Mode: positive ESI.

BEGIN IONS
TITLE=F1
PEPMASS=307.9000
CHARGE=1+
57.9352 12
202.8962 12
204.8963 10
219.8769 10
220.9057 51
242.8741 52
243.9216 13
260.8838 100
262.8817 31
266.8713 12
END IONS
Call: Likely inorganic or metal-containing ion. Estimated probability 0.80. RT = 716 s

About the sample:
Source given for the study: C57BL/6N
MS platform: Q Exactive
Study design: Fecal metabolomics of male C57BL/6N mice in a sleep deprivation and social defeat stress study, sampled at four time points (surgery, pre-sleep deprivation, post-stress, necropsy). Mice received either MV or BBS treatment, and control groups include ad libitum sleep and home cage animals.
Sample metadata: material: rodent bedding; method: C18 reverse phase, positive mode, Q Exactive; extract: methanol-water (1:1); time: surgery; latitude and longitude as deposited: 42.06 N, 87.67 W
Data set: ONR Primary - Stool
MassIVE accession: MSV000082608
